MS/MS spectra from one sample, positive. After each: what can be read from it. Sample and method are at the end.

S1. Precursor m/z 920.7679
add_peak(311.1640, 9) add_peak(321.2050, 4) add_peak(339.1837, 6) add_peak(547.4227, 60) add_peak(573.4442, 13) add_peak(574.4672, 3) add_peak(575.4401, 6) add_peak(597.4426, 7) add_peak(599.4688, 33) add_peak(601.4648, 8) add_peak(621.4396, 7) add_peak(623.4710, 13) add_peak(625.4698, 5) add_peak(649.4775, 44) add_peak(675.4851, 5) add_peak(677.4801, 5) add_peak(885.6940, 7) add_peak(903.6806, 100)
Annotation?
Ion formula probably C59H102NO6+. Retention 26.6 min.

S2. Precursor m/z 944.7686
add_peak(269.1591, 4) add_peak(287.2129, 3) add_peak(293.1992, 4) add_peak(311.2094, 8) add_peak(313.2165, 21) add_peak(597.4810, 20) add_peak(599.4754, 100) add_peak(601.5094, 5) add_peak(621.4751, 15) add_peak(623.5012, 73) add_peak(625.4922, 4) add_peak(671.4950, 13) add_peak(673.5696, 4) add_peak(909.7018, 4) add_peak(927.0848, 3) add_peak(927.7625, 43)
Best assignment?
The ion is C61H102NO6+. Estimated probability 0.93. Retention 26.6 min.
Peak assignments: m/z 313.2165 C21H29O2+; m/z 621.4751 C40H63NO4+•; m/z 623.5012 C41H67O4+; m/z 927.7625 C61H101NO5+•

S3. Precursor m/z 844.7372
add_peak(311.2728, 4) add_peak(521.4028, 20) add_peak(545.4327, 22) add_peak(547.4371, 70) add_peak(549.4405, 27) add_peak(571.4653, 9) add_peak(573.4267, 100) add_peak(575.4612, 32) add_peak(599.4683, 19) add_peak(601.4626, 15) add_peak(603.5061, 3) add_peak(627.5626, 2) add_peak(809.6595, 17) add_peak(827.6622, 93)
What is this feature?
Ion formula probably C53H98NO6+. Some main peaks are unassigned, so the spectrum may be mixed. Retention 26.7 min.

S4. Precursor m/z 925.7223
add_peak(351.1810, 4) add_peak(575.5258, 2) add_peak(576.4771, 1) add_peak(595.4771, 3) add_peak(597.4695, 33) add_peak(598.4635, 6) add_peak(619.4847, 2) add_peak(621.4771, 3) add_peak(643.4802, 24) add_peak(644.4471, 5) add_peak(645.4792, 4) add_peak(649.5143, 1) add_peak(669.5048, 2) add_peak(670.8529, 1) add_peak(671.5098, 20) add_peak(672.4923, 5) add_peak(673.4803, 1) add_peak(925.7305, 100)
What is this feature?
Ion formula probably C59H98NaO6+. This scan alone may not settle the call. Retention 26.8 min.

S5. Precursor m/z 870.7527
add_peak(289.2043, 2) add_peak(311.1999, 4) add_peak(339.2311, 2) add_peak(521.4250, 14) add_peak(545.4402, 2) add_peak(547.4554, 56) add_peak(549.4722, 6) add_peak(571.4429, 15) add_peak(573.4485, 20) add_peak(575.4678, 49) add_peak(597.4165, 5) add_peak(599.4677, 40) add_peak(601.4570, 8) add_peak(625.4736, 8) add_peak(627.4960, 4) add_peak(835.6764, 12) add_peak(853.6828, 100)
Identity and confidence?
Ion formula probably C55H100NO6+. Retention 26.8 min.

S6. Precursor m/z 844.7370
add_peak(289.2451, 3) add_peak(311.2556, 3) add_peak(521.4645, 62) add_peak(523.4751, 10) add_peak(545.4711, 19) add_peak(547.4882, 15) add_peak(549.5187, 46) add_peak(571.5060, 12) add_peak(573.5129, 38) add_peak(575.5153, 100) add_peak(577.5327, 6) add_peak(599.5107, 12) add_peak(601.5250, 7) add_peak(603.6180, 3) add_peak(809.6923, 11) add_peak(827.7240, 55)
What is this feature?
Ion formula probably C53H98NO6+. Retention 26.9 min.

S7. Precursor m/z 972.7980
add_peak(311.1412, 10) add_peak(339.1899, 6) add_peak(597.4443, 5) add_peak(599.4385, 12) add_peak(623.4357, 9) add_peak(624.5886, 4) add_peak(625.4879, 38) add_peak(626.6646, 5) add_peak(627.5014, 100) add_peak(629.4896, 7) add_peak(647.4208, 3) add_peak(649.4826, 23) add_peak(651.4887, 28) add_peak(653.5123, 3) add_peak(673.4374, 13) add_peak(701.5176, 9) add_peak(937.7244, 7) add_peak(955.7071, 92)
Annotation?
Ion formula probably C63H106NO6+. Estimated probability 0.78. Retention 26.9 min.
Peak assignments: m/z 311.1412 C23H19O+; m/z 625.4879 C43H63NO2+•; m/z 627.5014 C43H65NO2+•; m/z 629.4896 C43H65O3+; m/z 649.4826 C42H65O5+; m/z 651.4887 C41H65NO5+•

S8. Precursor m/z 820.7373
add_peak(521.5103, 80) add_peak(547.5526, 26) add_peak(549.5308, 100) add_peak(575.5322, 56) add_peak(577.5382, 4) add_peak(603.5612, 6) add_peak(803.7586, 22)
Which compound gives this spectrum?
Ion formula probably C51H98NO6+. This scan alone may not settle the call. Retention 27.0 min.

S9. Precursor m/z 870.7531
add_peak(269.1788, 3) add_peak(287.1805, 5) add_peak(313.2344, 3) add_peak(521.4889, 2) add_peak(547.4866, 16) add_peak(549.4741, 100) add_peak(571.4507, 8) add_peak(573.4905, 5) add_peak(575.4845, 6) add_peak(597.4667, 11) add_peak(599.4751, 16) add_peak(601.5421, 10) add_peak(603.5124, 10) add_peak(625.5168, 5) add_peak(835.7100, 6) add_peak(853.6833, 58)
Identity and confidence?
Ion formula probably C55H100NO6+. This scan alone may not settle the call. Some main peaks are unassigned, so the spectrum may be mixed. Retention 27.0 min.

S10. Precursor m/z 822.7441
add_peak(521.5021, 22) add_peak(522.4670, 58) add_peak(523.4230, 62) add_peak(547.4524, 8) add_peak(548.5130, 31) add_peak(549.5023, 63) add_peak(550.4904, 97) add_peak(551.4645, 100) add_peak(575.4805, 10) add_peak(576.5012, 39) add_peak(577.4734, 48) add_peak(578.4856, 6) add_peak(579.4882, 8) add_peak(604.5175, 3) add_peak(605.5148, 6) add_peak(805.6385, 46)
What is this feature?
Ion formula probably C51H98NO6+. What was isolated is the M+2 isotope of that ion. Retention 27.0 min.

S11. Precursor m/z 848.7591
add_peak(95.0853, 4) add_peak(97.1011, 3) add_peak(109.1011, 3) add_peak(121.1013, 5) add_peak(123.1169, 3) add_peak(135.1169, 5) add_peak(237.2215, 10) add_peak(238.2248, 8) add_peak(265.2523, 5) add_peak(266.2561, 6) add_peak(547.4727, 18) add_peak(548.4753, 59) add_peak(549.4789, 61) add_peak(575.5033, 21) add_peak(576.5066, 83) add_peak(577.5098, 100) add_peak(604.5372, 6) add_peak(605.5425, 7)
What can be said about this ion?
Ion formula probably C53H100NO6+. What was isolated is the M+2 isotope of that ion. Retention 27.0 min.

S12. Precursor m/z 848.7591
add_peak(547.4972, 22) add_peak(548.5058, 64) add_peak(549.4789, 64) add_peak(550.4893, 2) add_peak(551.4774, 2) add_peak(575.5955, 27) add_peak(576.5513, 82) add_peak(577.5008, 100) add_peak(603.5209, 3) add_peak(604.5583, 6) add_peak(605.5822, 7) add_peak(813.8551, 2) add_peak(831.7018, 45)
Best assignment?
Ion formula probably C53H100NO6+. What was isolated is the M+2 isotope of that ion. Retention 27.0 min.

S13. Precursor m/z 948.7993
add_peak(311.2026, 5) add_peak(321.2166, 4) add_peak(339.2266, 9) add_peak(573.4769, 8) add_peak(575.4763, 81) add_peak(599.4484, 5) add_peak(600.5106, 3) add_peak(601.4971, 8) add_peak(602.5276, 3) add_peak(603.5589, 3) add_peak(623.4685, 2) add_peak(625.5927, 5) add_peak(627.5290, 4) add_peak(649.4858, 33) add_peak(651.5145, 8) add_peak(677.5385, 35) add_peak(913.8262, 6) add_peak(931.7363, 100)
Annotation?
Ion formula probably C61H106NO6+. Some main peaks are unassigned, so the spectrum may be mixed. Retention 27.0 min.

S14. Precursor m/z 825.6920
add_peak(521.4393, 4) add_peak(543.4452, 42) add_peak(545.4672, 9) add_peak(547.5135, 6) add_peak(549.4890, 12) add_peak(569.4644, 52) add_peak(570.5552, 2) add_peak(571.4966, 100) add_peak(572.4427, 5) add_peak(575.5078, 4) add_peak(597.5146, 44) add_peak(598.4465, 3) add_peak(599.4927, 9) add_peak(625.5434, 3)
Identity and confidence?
The ion is C51H94NaO6+. This scan alone may not settle the call. Retention 27.1 min.

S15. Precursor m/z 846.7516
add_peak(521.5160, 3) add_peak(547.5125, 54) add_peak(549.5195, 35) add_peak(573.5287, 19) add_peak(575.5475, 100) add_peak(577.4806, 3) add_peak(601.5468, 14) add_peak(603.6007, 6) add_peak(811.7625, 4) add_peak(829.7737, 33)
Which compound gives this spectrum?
The ion is C53H100NO6+. This scan alone may not settle the call. Retention 27.1 min.

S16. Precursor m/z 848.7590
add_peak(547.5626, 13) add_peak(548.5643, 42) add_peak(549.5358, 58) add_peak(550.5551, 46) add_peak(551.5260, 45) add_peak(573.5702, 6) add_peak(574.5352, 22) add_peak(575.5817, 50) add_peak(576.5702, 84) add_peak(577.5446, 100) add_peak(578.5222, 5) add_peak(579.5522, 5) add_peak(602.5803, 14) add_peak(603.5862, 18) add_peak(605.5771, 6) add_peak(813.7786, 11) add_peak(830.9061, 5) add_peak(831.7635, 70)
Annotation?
The ion is C53H100NO6+. What was isolated is the M+2 isotope of that ion. Retention 27.1 min.

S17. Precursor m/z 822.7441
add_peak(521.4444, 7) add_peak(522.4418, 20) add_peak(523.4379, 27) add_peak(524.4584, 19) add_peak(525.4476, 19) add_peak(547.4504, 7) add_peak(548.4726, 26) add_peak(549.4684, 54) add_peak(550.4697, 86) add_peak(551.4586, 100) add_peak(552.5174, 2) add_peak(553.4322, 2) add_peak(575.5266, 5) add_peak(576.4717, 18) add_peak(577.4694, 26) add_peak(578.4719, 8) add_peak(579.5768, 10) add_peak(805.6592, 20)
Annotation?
Ion formula probably C51H98NO6+. What was isolated is the M+2 isotope of that ion. Retention 27.1 min.

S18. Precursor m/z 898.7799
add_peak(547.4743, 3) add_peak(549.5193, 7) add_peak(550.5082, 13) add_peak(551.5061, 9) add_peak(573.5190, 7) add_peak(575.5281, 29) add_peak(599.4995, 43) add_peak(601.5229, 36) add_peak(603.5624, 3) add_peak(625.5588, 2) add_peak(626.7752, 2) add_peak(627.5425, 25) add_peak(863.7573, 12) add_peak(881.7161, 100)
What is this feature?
Ion formula probably C57H104NO6+. This scan alone may not settle the call. Retention 27.1 min.

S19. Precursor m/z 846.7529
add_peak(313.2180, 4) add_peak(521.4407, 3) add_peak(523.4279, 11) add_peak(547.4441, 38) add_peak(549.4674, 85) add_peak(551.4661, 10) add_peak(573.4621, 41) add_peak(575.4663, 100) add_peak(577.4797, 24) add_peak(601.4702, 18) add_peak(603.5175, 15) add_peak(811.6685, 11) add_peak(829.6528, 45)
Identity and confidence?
Ion formula probably C53H100NO6+. This scan alone may not settle the call. Some main peaks are unassigned, so the spectrum may be mixed. Retention 27.2 min.

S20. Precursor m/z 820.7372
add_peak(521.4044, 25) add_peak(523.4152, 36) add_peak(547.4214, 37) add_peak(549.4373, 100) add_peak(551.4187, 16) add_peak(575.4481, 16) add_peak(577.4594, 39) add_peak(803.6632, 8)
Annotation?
Ion formula probably C51H98NO6+. This scan alone may not settle the call. Retention 27.2 min.

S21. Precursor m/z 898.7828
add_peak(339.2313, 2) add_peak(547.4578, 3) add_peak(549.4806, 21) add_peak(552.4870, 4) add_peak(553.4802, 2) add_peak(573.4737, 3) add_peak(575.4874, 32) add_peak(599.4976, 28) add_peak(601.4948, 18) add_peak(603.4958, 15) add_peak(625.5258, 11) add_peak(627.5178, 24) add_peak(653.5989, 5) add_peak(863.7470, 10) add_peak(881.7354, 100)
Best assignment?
The ion is C57H104NO6+. Retention 27.3 min.

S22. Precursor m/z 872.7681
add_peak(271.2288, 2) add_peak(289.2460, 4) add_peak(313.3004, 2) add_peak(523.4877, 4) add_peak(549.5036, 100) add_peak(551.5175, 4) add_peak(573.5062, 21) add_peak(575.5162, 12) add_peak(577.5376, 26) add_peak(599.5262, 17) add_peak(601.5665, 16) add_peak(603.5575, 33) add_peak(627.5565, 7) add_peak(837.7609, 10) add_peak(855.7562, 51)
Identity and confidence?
Ion formula probably C55H102NO6+. Retention 27.4 min.

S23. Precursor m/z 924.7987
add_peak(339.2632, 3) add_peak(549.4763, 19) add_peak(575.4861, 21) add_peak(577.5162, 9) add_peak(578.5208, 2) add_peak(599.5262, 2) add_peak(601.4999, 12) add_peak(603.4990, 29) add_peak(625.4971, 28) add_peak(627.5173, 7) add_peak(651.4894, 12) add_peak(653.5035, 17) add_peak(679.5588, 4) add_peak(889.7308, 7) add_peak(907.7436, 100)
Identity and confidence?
Ion formula probably C59H106NO6+. Some main peaks are unassigned, so the spectrum may be mixed. Retention 27.4 min.

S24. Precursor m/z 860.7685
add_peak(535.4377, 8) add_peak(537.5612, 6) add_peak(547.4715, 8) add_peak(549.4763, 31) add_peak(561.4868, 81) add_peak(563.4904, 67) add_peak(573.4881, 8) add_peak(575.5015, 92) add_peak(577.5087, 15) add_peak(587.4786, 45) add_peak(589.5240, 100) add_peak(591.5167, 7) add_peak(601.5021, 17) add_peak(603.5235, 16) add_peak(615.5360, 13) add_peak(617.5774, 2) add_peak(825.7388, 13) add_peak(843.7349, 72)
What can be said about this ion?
The ion is C54H102NO6+. Estimated probability 0.98. Retention 27.4 min.
Peak assignments: m/z 535.4377 C33H59O5+; m/z 537.5612 C36H73O2+; m/z 547.4715 C35H63O4+; m/z 549.4763 C34H63NO4+•; m/z 561.4868 C36H65O4+; m/z 563.4904 C35H65NO4+•; m/z 573.4881 C37H65O4+; m/z 575.5015 C37H67O4+; m/z 603.5235 C38H69NO4+•; m/z 615.5360 C40H71O4+

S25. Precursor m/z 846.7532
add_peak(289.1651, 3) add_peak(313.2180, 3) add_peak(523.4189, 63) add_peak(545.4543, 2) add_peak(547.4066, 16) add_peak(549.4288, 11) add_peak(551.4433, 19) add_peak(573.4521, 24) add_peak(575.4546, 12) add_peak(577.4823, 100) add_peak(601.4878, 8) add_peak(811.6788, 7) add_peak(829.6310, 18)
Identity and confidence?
Ion formula probably C53H100NO6+. Retention 27.4 min.

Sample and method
Source: Homo sapiens
Mass spectrometer: LTQ Orbitrap Velos
Material: cultured cells (lipid extract)
Strain: Huh7 cell line
Treatment: Zika virus infection
Time: 24 h post infection
Method: positive ion mode lipidomics, LC-MS/MS
Title: A global lipid map defines a network essential for Zika virus replication
